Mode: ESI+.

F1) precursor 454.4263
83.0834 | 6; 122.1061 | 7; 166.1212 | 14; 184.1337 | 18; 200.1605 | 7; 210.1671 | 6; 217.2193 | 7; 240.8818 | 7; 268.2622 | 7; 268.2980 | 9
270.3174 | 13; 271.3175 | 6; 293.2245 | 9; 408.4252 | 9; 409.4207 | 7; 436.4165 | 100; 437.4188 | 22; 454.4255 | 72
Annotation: Ion C28H56NO3+, likely [M+H]+ of C28H55NO3; structure open. A better scan would help confirm this. RT 8.3 min.
Annotated peaks: 454.4255: C28H56NO3+ precursor; 436.4165: C28H54NO2+ loss of H2O; 268.2980: C18H38N+ loss of C10H18O3; 268.2622: C17H34NO+ loss of C11H22O2; 184.1337: C10H18NO2+

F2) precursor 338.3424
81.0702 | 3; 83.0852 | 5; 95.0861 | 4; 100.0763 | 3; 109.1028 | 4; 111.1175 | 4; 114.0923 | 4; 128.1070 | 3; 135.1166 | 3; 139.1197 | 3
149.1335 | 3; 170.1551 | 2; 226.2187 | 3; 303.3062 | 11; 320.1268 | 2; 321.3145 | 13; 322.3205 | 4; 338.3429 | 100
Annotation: Ion C22H44NO+, likely [M+H]+ of C22H43NO; structure open. RT 8.3 min.

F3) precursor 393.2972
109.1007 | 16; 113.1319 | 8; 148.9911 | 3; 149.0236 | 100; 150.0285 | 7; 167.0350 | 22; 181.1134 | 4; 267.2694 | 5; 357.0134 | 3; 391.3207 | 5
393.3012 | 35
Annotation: Best ion formula, uncertain: C24H41O4+. A better scan would help confirm this. RT 8.3 min.
Annotated peaks: 393.3012: C24H41O4+ precursor; 149.0236: C8H5O3+; 113.1319: C8H17+; 109.1007: C8H13+
Candidates for C24H40O4 [M+H]+, with the chance of each: 0.23 Muqubilin, CC(=CCCC1(C)CCC(C(C)C(=O)O)OO1)CCC1=C(C)CCCC1(C)C; 0.10 C=C1CCCC2C1(C)CCC(C)C2(C)CCC1(C)CCC(C(C)C(=O)O)OO1; 0.03 diacarperoxide D, CC1=C(CCC2(C)CCC(C(C)C(=O)O)OO2)C2(C)CCCC(C)(C)C2CC1; 0.64 not listed

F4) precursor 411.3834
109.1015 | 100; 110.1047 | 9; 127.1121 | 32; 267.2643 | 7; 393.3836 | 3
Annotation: Best ion formula, uncertain: C26H51O3+. A better scan would help confirm this. RT 8.4 min.
Annotated peaks: 127.1121: C8H15O+; 109.1015: C8H13+

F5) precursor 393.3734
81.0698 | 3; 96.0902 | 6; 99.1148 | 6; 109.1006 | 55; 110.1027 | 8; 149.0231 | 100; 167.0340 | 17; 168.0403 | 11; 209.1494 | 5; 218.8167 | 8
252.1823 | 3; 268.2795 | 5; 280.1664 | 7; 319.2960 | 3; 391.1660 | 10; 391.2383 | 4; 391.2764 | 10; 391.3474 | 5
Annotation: Best ion formula, uncertain: C26H49O2+. A better scan would help confirm this. Much of the strong signal is not assigned to this ion. RT 8.4 min.

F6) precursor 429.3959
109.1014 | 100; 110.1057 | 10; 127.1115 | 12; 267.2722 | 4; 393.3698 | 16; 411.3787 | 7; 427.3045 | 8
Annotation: Best ion formula, uncertain: C26H53O4+. A better scan would help confirm this. RT 8.4 min.
Annotated peaks: 393.3698: C26H49O2+ loss of 2 H2O; 127.1115: C8H15O+; 109.1014: C8H13+

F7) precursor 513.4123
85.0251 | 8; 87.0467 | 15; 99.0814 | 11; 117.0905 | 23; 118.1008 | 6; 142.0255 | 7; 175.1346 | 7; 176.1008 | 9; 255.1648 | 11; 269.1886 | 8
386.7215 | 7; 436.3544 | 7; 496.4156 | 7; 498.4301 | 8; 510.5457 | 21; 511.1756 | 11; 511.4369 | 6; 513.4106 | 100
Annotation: Best ion formula, uncertain: C28H58NaO6+. This ion alone may not settle the call. RT 8.5 min.

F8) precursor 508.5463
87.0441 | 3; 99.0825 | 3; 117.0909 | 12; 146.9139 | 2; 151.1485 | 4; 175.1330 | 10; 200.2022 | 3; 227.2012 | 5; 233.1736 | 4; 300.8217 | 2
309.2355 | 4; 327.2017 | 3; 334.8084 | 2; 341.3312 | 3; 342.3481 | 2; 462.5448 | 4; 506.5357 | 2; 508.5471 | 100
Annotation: Best ion formula, uncertain: C34H70NO+. A better scan would help confirm this. RT 8.5 min.

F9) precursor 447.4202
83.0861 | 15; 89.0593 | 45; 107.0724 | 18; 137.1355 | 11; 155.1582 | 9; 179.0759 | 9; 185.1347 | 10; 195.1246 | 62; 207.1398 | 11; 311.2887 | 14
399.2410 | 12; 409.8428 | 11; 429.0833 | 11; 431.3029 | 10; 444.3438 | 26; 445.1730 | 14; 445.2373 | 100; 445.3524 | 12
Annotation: Small ions: 89.0593 C4H9O2+, 83.0861 C6H11+. RT 8.5 min.

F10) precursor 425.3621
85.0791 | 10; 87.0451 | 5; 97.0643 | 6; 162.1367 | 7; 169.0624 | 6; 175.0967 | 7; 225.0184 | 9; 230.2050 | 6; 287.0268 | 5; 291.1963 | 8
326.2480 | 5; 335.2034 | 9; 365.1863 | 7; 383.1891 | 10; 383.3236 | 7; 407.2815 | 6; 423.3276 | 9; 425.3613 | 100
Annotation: Best ion formula, uncertain: C26H49O4+. A better scan would help confirm this. RT 8.5 min.

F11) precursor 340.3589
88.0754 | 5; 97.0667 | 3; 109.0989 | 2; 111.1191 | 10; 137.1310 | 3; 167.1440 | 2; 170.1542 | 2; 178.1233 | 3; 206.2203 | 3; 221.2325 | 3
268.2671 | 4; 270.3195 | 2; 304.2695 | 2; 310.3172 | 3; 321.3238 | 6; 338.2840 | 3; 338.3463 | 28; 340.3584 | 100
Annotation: Best ion formula, uncertain: C22H46NO+. A better scan would help confirm this. RT 8.6 min.

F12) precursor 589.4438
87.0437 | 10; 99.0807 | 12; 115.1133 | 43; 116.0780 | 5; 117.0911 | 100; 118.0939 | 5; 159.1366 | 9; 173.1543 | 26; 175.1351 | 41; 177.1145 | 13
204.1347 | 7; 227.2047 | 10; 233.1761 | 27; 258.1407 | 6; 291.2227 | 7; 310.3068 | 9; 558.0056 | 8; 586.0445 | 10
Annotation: Best ion formula, uncertain: C36H61O6+. A better scan would help confirm this. RT 8.6 min.
Annotated peaks: 173.1543: C10H21O2+; 117.0911: C6H13O2+; 99.0807: C6H11O+; 87.0437: C4H7O2+

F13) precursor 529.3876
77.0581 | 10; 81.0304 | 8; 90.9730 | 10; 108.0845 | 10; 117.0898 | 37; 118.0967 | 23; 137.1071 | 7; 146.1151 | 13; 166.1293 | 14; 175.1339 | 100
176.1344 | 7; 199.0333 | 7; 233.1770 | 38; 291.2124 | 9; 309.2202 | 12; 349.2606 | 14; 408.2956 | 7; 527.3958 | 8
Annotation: Best ion formula, uncertain: C33H53O5+. A better scan would help confirm this. RT 8.6 min.

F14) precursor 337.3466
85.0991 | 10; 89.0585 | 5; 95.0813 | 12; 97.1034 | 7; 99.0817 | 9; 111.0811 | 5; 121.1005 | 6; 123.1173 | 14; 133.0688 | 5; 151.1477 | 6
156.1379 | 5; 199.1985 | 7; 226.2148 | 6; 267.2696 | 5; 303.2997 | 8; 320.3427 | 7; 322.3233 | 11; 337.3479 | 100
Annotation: Best ion formula, uncertain: C23H45O+. A better scan would help confirm this. RT 8.6 min.

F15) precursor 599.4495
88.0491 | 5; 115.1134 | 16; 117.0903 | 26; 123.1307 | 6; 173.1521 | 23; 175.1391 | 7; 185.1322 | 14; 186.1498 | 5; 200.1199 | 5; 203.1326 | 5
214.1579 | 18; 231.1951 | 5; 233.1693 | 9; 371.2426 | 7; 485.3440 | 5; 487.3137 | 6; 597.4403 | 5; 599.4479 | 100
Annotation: Best ion formula, uncertain: C32H64NaO8+. This ion alone may not settle the call. RT 8.7 min.

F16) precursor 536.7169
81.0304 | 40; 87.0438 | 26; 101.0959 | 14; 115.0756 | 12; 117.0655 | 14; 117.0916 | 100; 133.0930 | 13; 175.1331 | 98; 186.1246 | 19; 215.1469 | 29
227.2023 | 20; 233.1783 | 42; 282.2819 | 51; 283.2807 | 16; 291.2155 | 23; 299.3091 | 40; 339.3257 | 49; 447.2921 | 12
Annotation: Small ions: 117.0916 C6H13O2+, 117.0655 C4H9N2O2+, 115.0756 C6H11O2+, 87.0438 C4H7O2+. RT 8.7 min.

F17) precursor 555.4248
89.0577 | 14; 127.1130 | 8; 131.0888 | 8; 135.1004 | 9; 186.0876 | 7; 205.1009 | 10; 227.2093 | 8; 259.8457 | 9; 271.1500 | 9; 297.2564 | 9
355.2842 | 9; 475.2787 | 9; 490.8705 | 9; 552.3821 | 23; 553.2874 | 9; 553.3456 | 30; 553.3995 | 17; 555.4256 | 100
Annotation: Best ion formula, uncertain: C30H60NaO7+. A better scan would help confirm this. RT 8.7 min.

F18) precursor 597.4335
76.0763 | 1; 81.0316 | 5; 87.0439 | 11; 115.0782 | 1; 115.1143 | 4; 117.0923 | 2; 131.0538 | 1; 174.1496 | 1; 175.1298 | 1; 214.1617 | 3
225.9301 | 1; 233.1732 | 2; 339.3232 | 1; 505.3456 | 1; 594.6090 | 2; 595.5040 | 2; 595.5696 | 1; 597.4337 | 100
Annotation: Best ion formula, uncertain: C32H62NaO8+. This ion alone may not settle the call. RT 8.7 min.
Annotated peaks: 597.4337: C32H62NaO8+ precursor; 339.3232: C22H43O2+; 233.1732: C12H25O4+; 87.0439: C4H7O2+; 81.0316: C3H6NaO+

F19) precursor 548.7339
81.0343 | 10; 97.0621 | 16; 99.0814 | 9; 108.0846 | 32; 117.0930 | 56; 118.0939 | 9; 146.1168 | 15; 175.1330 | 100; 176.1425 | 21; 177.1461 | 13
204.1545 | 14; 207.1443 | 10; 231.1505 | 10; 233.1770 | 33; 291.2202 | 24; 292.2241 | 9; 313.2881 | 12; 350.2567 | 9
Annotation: Small ions: 81.0343 C5H5O+. RT 8.8 min.

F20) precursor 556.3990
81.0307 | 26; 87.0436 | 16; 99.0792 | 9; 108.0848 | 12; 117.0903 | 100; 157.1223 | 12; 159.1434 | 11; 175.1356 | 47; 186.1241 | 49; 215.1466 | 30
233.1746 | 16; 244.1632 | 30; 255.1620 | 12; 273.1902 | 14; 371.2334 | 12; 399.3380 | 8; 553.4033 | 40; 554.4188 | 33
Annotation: Small ions: 157.1223 C9H17O2+, 87.0436 C4H7O2+. RT 8.8 min.

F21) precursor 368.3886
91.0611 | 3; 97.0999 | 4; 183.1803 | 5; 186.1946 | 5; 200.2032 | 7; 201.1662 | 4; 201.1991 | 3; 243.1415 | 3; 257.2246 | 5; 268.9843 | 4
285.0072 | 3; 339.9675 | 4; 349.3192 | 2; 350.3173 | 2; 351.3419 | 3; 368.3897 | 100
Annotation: Best ion formula, uncertain: C24H50NO+. A better scan would help confirm this. RT 8.8 min.

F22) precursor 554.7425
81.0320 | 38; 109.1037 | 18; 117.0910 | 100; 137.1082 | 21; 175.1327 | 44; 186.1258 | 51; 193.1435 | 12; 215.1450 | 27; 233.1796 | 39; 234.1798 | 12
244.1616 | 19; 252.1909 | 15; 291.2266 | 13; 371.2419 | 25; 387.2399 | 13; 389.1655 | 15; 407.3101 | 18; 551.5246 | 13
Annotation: Small ions: 117.0910 C6H13O2+. RT 8.8 min.

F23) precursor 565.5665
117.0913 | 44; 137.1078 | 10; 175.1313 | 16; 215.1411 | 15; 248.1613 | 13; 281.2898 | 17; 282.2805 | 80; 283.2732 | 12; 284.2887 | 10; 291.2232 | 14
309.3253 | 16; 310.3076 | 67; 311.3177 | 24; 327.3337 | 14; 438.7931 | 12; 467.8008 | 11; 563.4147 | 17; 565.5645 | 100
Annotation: Best ion formula, uncertain: C36H73N2O2+. RT 8.9 min.

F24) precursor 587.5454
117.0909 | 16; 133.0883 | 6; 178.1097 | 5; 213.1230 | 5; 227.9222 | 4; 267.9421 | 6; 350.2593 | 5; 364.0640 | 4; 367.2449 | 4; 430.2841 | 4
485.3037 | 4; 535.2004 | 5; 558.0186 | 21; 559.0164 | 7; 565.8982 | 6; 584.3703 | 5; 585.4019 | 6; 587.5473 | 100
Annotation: Best ion formula, uncertain: C36H72N2NaO2+. This ion alone may not settle the call. RT 9.0 min.

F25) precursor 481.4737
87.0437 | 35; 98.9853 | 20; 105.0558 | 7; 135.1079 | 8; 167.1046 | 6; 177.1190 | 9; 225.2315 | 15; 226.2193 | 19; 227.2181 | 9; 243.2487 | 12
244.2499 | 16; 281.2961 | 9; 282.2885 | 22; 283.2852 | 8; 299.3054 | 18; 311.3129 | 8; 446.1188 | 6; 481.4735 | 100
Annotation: Best ion formula, uncertain: C30H61N2O2+. A better scan would help confirm this. RT 9.1 min.

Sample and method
Species: Homo sapiens
Instrument: maXis impact HD
Preparation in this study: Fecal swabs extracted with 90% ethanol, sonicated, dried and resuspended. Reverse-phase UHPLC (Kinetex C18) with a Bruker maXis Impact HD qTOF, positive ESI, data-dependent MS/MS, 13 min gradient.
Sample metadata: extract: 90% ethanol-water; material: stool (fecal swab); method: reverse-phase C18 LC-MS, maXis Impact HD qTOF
Dataset: American Gut Phase 1 - Metabolomics
Repository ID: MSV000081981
